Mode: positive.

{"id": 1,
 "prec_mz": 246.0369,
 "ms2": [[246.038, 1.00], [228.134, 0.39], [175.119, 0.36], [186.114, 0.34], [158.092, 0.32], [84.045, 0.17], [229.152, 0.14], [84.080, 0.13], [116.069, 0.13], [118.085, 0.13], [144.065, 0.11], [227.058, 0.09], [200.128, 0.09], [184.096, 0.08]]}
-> Composition C10H9NNaO5+; not identified further. This ion alone may not settle the call. Retention 36 s.

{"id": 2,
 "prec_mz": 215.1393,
 "ms2": [[116.070, 1.00, "C5H10NO2+"], [215.138, 0.34, "precursor"], [122.062, 0.12], [171.148, 0.10, "C9H19N2O+"], [191.981, 0.08], [131.122, 0.08], [127.081, 0.07], [128.951, 0.07], [202.027, 0.07], [205.961, 0.07], [100.059, 0.06], [180.996, 0.06], [118.086, 0.05, "C5H12NO2+"], [107.049, 0.05, "C7H7O+"]]}
-> C10H19N2O3+; most likely C10H18N2O3 as [M+H]+. No structure assigned. Class: Carboxylic acids and derivatives. A better scan would help confirm this. Confidence 0.92. Retention 36 s.

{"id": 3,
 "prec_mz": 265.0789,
 "ms2": [[120.081, 1.00, "C8H10N+"], [166.088, 0.61], [265.079, 0.56, "precursor"], [149.032, 0.29, "C5H6N2NaO2+"], [122.071, 0.20], [148.040, 0.09, "C8H6NO2+"], [100.073, 0.09], [131.057, 0.08, "C6H8N2Na+"], [231.078, 0.08], [195.121, 0.07], [249.121, 0.07], [102.055, 0.07, "C4H8NO2+"], [219.893, 0.07], [191.123, 0.07]]}
-> [M+Na]+ of C10H14N2O5, probably Thymidine, Cc1cn(C2CC(O)C(CO)O2)c(=O)[nH]c1=O. A better scan would help confirm this. Confidence 0.72. Retention 39 s.
Candidates for C10H14N2O5 [M+Na]+, with the chance of each: Thymidine, Cc1cn(C2CC(O)C(CO)O2)c(=O)[nH]c1=O (0.72); not listed (0.28)

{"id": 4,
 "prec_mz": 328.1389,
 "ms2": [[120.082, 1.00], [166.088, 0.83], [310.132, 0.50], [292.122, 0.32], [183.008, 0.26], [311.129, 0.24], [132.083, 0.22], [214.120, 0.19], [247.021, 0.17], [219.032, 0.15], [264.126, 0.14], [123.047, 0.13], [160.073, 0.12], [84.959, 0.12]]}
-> Ion formula probably C15H22NO7+. Retention 40 s.

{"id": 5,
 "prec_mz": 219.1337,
 "ms2": [[173.128, 1.00, "C8H17N2O2+"], [219.134, 0.86, "precursor"], [132.100, 0.59], [86.095, 0.16], [147.067, 0.13, "C9H9NO+•"], [201.120, 0.12], [202.038, 0.12], [118.090, 0.09], [186.932, 0.09], [143.995, 0.08], [128.104, 0.08], [131.057, 0.08], [112.110, 0.08], [161.051, 0.08]]}
-> [M+H]+ of C9H18N2O4; a weak lead is Serylleucine, CC(C)CC(NC(=O)C(N)CO)C(=O)O or something close to it. Class: Carboxylic acids and derivatives. A better scan would help confirm this. Confidence 0.54. Retention 43 s.
Candidates for C9H18N2O4 [M+H]+, with the chance of each: Serylleucine, CC(C)CC(NC(=O)C(N)CO)C(=O)O (0.19); not listed (0.81)

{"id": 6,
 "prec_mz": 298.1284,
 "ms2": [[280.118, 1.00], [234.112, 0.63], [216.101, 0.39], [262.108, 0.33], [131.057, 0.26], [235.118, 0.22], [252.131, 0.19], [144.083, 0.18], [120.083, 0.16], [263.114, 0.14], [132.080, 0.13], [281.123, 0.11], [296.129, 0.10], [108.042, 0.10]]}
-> Ion formula probably C14H20NO6+. Retention 44 s.

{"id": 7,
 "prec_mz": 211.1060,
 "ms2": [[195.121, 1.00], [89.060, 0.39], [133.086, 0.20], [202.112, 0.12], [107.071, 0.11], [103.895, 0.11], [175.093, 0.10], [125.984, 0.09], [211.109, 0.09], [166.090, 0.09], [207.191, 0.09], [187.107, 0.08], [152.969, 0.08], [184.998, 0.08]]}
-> Small ions: 133.086 C6H13O3+, 89.060 C4H9O2+. Commonly read as 133.086 (polyethylene glycol unit), 89.060 (polyethylene glycol unit), though other structures fit. No formula scored well. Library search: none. Retention 52 s.

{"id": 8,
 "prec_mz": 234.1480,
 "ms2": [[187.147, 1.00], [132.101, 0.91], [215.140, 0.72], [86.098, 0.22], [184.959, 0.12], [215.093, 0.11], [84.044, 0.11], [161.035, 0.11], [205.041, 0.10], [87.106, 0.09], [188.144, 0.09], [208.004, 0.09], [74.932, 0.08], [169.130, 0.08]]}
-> Small ions: 84.044 C4H6NO+. No formula scored well. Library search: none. Retention 52 s.

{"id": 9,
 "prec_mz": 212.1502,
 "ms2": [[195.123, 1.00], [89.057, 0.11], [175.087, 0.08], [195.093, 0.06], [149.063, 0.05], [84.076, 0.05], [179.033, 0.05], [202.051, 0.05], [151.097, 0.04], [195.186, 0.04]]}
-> Losses from the precursor: NH3 to 195.123. No formula scored well. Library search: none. Retention 55 s.

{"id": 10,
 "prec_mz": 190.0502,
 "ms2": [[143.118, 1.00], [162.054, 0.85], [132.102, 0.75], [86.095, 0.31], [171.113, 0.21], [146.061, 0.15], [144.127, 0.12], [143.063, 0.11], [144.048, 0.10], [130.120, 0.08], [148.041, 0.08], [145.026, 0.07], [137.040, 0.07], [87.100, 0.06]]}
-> Ion formula probably C10H8NO3+. Much of the strong signal is not assigned to this ion. Retention 57 s.

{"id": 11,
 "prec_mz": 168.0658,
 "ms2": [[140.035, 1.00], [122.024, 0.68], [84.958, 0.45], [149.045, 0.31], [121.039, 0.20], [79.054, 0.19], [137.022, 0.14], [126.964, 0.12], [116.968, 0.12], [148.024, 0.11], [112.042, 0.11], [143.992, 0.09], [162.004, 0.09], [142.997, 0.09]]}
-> C8H10NO3+; most likely C8H9NO3 as [M+H]+. No structure assigned. Retention 61 s.

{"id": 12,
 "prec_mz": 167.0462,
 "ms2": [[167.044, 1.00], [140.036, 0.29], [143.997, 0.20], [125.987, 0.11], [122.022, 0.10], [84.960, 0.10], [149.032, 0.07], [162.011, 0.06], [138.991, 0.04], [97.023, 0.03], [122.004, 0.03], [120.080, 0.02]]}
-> Losses from the precursor: HCN to 140.036. No formula scored well. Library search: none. Retention 63 s.

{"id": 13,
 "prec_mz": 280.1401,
 "ms2": [[136.076, 1.00, "C8H10NO+"], [116.071, 0.26, "C5H10NO2+"], [262.112, 0.09], [235.114, 0.08], [94.072, 0.08], [123.057, 0.08], [95.088, 0.07], [230.121, 0.07], [244.132, 0.07], [119.053, 0.07], [136.111, 0.07], [248.129, 0.07], [213.934, 0.07], [197.134, 0.07]]}
-> Ion formula probably C11H22NO7+. A better scan would help confirm this. Confidence 0.77. Retention 73 s.

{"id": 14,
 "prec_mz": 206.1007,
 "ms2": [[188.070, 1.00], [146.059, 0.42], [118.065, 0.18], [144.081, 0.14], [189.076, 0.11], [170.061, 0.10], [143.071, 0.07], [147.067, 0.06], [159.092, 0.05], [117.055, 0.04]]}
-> Small ions: 144.081 C10H10N+, 118.065 C8H8N+. No formula scored well. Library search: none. Retention 81 s.

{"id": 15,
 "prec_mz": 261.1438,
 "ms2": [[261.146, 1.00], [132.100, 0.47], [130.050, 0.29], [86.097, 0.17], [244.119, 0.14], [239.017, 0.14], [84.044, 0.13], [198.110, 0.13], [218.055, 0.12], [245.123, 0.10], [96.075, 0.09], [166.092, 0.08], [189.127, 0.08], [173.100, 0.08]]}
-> Losses from the precursor: C5H7NO3 to 132.100. Small ions: 130.050 C5H8NO3+, 84.044 C4H6NO+. Commonly read as 84.044 (glutamate or glutamine fragment), though other structures fit. No formula scored well. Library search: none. Retention 102 s.

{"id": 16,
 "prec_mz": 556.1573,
 "ms2": [[136.060, 1.00, "C4H10NO4+"], [556.150, 0.21, "precursor"], [81.032, 0.16, "C5H5O+"], [401.007, 0.09], [188.098, 0.08], [204.128, 0.08], [215.157, 0.07], [323.071, 0.07], [375.772, 0.07], [207.077, 0.06, "C8H16O4P+"], [449.816, 0.06], [251.107, 0.06], [255.976, 0.06], [518.630, 0.06]]}
-> Ion formula probably C20H27N7O10P+. A better scan would help confirm this. Confidence 0.55. Retention 102 s.
Candidates for C20H26N7O10P [M+H]+, with the chance of each: Cc1cn(C2CC(OP(=O)(O)OCC3OC(n4cnc5c(N)ncnc54)CC3O)C(CO)O2)c(=O)[nH]c1=O (0.21); Cc1cn(C2CC(O)C(COP(=O)(O)OC3CC(n4cnc5c(N)ncnc54)OC3CO)O2)c(=O)[nH]c1=O (0.07); Cc1cn(C2CC(O)C(COP(=O)(O)OCC3OC(n4cnc5c(N)ncnc54)CC3O)O2)c(=O)[nH]c1=O (0.03); not listed (0.69)

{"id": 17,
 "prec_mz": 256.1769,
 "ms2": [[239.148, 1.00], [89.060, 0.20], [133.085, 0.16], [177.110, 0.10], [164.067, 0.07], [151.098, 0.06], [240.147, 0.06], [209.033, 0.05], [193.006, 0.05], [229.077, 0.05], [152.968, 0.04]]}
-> No formula scored well. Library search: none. Retention 104 s.

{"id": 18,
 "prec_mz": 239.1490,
 "ms2": [[89.060, 1.00, "C4H9O2+"], [239.147, 0.82, "precursor"], [133.086, 0.70, "C6H13O3+"], [132.102, 0.25], [229.153, 0.14], [95.089, 0.13], [177.111, 0.11, "C8H17O4+"], [227.057, 0.11], [151.094, 0.11], [195.126, 0.11], [86.096, 0.10], [124.076, 0.09], [132.823, 0.09], [81.070, 0.09, "C6H9+"]]}
-> Tentatively pentaethylene glycol, OCCOCCOCCOCCOCCO (C10H22O6, [M+H]+). Confidence 0.52. Retention 105 s.
Candidates for C10H22O6 [M+H]+, with the chance of each: pentaethylene glycol, OCCOCCOCCOCCOCCO (0.52); not listed (0.48)

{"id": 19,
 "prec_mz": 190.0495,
 "ms2": [[190.050, 1.00, "precursor"], [162.055, 0.67, "C9H8NO2+"], [171.068, 0.11], [145.053, 0.08], [137.036, 0.06], [172.038, 0.06, "C10H6NO2+"], [130.066, 0.05], [149.966, 0.05], [167.985, 0.05], [159.048, 0.05], [156.100, 0.04], [153.990, 0.04], [181.038, 0.04], [159.030, 0.04]]}
-> Tentatively Kynurenic acid, O=C(O)c1cc(=O)c2ccccc2[nH]1 (C10H7NO3, [M+H]+). Class: Quinolines and derivatives. A better scan would help confirm this. Confidence 0.60. Retention 108 s.
Candidates for C10H7NO3 [M+H]+, with the chance of each: Kynurenic acid, O=C(O)c1cc(=O)c2ccccc2[nH]1 (0.60); 8-hydroxy-2-quinolinecarboxylic acid, O=C(O)c1ccc2cccc(O)c2n1 (0.05); not listed (0.35)

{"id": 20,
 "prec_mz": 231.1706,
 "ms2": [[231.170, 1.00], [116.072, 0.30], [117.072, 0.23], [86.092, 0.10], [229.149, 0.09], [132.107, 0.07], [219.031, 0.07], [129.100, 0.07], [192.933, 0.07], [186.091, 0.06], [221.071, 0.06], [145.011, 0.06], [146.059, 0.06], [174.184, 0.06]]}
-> Composition C11H23N2O3+; not identified further. A better scan would help confirm this. Retention 113 s.

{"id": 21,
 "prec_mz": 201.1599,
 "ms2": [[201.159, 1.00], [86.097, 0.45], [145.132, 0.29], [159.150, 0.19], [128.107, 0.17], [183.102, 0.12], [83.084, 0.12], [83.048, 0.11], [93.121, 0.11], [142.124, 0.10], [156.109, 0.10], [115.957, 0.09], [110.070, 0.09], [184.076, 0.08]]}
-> C10H21N2O2+; most likely C10H20N2O2 as [M+H]+. No structure assigned. Retention 118 s.

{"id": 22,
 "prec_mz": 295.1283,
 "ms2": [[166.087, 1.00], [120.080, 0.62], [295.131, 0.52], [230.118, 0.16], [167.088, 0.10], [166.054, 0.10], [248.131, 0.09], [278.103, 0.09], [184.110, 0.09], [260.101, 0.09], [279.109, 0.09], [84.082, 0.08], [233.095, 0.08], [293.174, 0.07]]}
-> Small ions: 120.080 C8H10N+. Commonly read as 120.080 (phenylalanine immonium), though other structures fit. No formula scored well. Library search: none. Retention 118 s.

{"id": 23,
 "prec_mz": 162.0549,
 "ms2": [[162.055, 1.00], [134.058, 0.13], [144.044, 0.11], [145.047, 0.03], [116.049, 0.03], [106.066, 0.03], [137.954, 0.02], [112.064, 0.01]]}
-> Composition C9H8NO2+; not identified further. A better scan would help confirm this. Retention 121 s.

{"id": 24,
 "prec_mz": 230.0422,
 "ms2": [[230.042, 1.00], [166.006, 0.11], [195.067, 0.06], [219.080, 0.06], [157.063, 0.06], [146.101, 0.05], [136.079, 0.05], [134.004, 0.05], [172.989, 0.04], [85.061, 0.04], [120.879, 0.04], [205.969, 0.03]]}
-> Composition C10H9NNaO4+; not identified further. This ion alone may not settle the call. Retention 122 s.

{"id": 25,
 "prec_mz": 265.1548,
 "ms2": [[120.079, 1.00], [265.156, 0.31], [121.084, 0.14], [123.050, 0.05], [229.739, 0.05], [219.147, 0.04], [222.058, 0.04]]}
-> C14H21N2O3+; most likely C14H20N2O3 as [M+H]+. No structure assigned. Retention 125 s.

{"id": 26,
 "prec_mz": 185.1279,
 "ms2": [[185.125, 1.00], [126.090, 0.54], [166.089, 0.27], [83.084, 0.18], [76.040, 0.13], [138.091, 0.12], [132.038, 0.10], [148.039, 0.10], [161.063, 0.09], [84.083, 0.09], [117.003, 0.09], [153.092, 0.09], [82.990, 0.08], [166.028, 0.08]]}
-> Small ions: 138.091 C8H12NO+. No formula scored well. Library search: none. Retention 127 s.

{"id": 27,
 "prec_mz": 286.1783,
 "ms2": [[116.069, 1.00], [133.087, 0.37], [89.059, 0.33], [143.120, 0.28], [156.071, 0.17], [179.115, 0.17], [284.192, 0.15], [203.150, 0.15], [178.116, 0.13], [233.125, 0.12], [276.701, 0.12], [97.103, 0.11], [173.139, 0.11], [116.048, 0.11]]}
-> Small ions: 89.059 C4H9O2+. Commonly read as 89.059 (polyethylene glycol unit), though other structures fit. No formula scored well. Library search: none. Retention 128 s.

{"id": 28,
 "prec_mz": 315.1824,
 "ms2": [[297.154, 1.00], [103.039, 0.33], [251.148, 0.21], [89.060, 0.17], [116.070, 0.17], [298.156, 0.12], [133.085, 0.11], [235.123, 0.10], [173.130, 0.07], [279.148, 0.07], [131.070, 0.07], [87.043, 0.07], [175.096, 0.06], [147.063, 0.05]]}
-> Probably not a sample metabolite as such: magnesium adduct ion, MgC15H31O3S+. Confidence 0.50. Retention 128 s.

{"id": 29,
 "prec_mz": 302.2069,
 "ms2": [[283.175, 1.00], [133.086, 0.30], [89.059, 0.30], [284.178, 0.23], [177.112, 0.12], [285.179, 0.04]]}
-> Probably not a sample metabolite as such: magnesium adduct ion, MgC16H31O2Na+. Confidence 0.53. Retention 129 s.

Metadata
Species: Homo sapiens
Instrument: maXis
Study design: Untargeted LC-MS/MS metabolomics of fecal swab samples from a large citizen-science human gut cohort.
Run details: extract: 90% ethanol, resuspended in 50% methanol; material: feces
Title: AmericanGut3K dataset
Accession: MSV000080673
